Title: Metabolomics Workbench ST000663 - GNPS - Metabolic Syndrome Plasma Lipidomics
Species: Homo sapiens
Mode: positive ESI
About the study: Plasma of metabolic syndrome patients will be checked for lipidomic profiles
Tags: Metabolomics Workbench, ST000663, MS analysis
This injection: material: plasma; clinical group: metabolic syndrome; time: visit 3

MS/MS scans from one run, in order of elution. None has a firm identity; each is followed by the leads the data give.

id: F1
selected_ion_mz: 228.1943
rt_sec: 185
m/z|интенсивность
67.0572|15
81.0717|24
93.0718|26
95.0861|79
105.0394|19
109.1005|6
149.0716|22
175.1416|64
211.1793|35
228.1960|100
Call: Composition C13H26NO2+; not identified further. Some main peaks are unassigned, so the spectrum may be mixed.

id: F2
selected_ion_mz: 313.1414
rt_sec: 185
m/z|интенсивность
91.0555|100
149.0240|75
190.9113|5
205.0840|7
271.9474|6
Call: Composition C19H21O4+; not identified further. A better scan would help confirm this.

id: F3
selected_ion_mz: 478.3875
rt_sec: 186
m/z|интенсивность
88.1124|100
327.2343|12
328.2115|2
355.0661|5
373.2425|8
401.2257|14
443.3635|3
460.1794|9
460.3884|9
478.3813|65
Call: Fragments with one fitting formula: 88.1124 C5H14N+. Tentative formulas, best first: C29H52NO4+ (36% of fragment height).

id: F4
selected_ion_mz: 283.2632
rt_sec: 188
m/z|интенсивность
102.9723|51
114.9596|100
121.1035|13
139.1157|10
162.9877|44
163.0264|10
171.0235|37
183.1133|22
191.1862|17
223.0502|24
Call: Ion formula probably C18H35O2+. Possibly formed in the source. Some main peaks are unassigned, so the spectrum may be mixed.

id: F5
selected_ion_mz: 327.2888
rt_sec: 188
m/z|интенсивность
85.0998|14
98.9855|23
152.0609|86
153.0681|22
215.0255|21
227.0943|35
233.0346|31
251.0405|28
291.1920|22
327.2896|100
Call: Ion formula probably C20H39O3+. A better scan would help confirm this.

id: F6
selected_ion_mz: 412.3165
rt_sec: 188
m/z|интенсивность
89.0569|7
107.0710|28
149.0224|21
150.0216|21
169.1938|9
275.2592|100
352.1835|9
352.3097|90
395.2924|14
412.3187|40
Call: Losses from the precursor: NH3 to 395.2924. Tentative formulas, best first: C22H42N3O4+ (78% of fragment height). If right, neutral C22H41N3O4, [M+H]+. Under C22H42N3O4+: peaks explained: 395.2924 C22H39N2O4+, 275.2592 C16H35O3+, 149.0224 C8H5O3+, 107.0710 C4H11O3+.

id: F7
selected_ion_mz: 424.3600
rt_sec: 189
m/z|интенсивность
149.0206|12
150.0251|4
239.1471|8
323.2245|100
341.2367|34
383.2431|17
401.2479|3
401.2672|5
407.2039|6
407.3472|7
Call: Ion formula probably C22H50NO6+. Some main peaks are unassigned, so the spectrum may be mixed.

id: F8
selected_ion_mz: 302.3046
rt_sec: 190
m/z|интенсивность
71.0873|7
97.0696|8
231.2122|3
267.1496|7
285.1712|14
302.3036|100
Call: Composition C18H40NO2+; not identified further.

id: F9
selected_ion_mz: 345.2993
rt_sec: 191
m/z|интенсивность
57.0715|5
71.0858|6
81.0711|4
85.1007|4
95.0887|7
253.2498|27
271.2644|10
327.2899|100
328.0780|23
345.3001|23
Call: Tentatively the lipid MG 17:0 (C20H40O4, [M+H]+). A better scan would help confirm this.
Peak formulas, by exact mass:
- m/z 345.3001 precursor
- m/z 327.2899 C20H39O3+
- m/z 271.2644 C17H35O2+
- m/z 85.1007 C6H13+
- m/z 71.0858 C5H11+

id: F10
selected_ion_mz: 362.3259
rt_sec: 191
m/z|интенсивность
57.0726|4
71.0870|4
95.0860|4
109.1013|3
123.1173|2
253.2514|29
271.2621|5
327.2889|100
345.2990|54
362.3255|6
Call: Probably MG 17:0, C20H40O4, as [M+NH4]+.
Peak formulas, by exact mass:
- m/z 362.3255 precursor
- m/z 345.2990 C20H41O4+
- m/z 327.2889 C20H39O3+
- m/z 271.2621 C17H35O2+
- m/z 253.2514 C17H33O+

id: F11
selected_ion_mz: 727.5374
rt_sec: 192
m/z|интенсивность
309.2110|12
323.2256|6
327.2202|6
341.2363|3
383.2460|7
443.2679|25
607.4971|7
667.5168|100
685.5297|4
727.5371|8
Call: Losses from the precursor: C2H4O2 to 667.5168. Tentative formulas, best first: C38H81O8P2+ (100% of fragment height); C40H76N2O7P+ (100% of fragment height).

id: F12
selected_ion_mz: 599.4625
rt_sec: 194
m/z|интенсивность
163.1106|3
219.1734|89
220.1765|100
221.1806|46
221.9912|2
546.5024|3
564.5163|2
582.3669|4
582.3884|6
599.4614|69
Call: Ion formula probably C36H64NaO5+. Another ion of the same compound would help confirm this.

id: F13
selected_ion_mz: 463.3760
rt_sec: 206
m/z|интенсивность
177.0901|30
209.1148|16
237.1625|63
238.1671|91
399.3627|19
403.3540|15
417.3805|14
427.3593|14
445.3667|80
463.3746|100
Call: Ion formula probably C29H51O4+.
Peak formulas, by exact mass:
- m/z 463.3746 precursor
- m/z 445.3667 C29H49O3+
- m/z 427.3593 C29H47O2+
- m/z 399.3627 C28H47O+
- m/z 237.1625 C18H21+
- m/z 177.0901 C11H13O2+
Chance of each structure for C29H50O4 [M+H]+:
- Alpha-Tocospiro A, CC(=O)C1(O)C(C)=C(C)C(=O)C12CCC(C)(CCCC(C)CCCC(C)CCCC(C)C)O2: 0.21
- CC(=O)C12OC(C)(CCCC(C)CCCC(C)CCCC(C)C)CCC1(O)C(=O)C(C)=C2C: 0.11
- CC1=C(CCC(C)(O)CCCC(C)CCCC(C)CCCC(C)C)C(=O)C2(C)OC2(C)C1=O: 0.06
- CC1=C(C)C(=O)C2(CCC(C)(O)CCCC(C)CCCC(C)CCCC(C)C)OC2(C)C1=O: 0.04
- other: 0.58

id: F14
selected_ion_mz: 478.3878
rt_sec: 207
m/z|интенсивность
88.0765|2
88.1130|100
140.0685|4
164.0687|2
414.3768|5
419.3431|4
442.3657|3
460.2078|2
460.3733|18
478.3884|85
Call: Ion formula probably C29H52NO4+. A better scan would help confirm this.
Peak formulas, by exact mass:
- m/z 478.3884 precursor
- m/z 88.1130 C5H14N+

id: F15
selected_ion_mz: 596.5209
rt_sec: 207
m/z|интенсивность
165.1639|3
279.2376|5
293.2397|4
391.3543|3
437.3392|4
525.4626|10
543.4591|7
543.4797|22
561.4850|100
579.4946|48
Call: Ion formula probably C36H70NO5+.
Peak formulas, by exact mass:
- m/z 579.4946 C36H67O5+
- m/z 561.4850 C36H65O4+
- m/z 543.4797 C36H63O3+
- m/z 525.4626 C36H61O2+

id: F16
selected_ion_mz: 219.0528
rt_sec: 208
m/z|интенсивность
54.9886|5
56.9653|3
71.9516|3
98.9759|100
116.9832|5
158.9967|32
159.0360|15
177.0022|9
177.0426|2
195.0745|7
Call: Likely metal adduct ion.

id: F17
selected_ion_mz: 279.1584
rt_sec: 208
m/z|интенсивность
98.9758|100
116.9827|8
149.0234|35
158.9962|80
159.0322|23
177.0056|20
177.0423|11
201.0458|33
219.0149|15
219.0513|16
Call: Reads as calcium adduct ion (CaC10H27N2O4+).

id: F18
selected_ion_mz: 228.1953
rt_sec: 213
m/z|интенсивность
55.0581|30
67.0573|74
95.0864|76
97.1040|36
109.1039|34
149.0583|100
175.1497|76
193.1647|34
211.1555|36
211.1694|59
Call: Losses from the precursor: NH3 to 211.1694. Fragments with one fitting formula: 95.0864 C7H11+.

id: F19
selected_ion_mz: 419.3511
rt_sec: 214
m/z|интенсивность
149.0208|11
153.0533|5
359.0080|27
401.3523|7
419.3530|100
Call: Ion formula probably C27H47O3+. A better scan would help confirm this.

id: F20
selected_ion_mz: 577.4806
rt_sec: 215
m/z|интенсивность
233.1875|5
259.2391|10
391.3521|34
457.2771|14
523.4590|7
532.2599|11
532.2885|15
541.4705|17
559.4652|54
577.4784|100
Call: Ion formula probably C36H65O5+.

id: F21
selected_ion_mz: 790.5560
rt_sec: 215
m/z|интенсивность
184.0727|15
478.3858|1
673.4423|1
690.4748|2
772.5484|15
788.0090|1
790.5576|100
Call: Ion formula probably C42H81NO10P+. Likely class: Glycerophospholipids.
Peak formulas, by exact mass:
- m/z 790.5576 precursor
- m/z 772.5484 C42H79NO9P+
- m/z 690.4748 C36H69NO9P+
- m/z 673.4423 C36H66O9P+
- m/z 184.0727 C5H15NO4P+

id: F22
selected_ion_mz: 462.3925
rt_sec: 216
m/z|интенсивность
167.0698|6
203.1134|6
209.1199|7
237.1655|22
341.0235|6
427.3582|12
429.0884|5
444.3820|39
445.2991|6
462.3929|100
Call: Ion formula probably C29H52NO3+.

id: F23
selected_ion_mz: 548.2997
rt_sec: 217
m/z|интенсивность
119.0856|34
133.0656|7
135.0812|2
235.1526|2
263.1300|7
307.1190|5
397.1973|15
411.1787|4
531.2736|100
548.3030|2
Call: C33H42NO6+; most likely C33H38O6 as [M+NH4]+. No structure assigned.
Peak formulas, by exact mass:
- m/z 548.3030 precursor
- m/z 531.2736 C33H39O6+
- m/z 411.1787 C24H27O6+
- m/z 307.1190 C16H19O6+
- m/z 133.0656 C9H9O+
- m/z 119.0856 C9H11+

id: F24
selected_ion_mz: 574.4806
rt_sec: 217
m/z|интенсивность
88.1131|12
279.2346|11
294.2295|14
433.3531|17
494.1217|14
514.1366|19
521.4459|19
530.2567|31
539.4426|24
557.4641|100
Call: Composition C36H64NO4+; not identified further. A better scan would help confirm this.

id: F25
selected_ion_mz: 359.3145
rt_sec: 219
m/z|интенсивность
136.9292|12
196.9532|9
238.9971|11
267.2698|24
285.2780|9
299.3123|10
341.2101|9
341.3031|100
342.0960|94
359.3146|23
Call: Tentatively the lipid MG 18:0 (C21H42O4, [M+H]+).
Peak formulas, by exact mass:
- m/z 359.3146 precursor
- m/z 341.3031 C21H41O3+
- m/z 285.2780 C18H37O2+
- m/z 267.2698 C18H35O+

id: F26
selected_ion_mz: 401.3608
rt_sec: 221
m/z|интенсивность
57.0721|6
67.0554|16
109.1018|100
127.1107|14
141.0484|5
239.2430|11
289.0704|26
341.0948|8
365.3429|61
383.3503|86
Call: Losses from the precursor: H2O to 383.3503. Tentative formulas, best first: C24H49O4+ (46% of fragment height). If right, neutral C24H48O4, [M+H]+. Under C24H49O4+: fragment formulas: 383.3503 C24H47O3+, 365.3429 C24H45O2+, 127.1107 C8H15O+, 109.1018 C8H13+.

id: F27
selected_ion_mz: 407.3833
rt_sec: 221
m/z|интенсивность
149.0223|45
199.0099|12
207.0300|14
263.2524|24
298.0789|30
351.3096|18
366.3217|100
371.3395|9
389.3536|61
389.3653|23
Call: Unassigned.

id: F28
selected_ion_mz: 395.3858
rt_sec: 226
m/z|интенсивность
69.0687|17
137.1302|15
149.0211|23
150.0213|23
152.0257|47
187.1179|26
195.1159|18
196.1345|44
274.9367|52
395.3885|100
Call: Ion formula probably C26H51O2+. A better scan would help confirm this.

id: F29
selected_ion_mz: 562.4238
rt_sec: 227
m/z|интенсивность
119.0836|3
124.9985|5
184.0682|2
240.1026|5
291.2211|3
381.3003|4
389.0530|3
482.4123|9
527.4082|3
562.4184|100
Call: Tentatively the lipid LPC O-22:2 (C30H60NO6P, [M+H]+).

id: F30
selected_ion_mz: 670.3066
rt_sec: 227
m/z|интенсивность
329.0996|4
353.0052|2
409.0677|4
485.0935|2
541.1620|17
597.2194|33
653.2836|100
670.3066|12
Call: Losses from the precursor: NH3 to 653.2836. Tentative formulas, best first: C38H44N3O8+ (95% of fragment height); C38H47ClF2NO5+ (100% of fragment height); C37H47F2NO6P+ (100% of fragment height).

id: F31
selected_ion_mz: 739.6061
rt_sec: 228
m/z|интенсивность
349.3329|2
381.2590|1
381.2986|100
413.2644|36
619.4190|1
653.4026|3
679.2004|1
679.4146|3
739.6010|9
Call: Ion formula probably C42H84NaO8+.

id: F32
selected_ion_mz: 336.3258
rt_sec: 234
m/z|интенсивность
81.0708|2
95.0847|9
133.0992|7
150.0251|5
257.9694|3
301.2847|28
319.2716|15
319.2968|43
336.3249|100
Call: Composition C22H42NO+; not identified further. A better scan would help confirm this.

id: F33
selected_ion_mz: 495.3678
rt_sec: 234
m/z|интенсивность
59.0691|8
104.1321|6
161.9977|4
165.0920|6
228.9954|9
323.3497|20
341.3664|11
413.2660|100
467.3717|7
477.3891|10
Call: Ion formula probably C29H51O6+. Another ion of the same compound would help confirm this.

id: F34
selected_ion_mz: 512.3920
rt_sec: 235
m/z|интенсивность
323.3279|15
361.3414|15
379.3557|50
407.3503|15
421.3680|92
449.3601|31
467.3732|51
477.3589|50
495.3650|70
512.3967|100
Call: C29H54NO6+; most likely C29H50O6 as [M+NH4]+. No structure assigned.
Peak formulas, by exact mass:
- m/z 512.3967 precursor
- m/z 495.3650 C29H51O6+
- m/z 477.3589 C29H49O5+
- m/z 467.3732 C28H51O5+
- m/z 449.3601 C28H49O4+
- m/z 421.3680 C27H49O3+
- m/z 407.3503 C26H47O3+
- m/z 379.3557 C25H47O2+
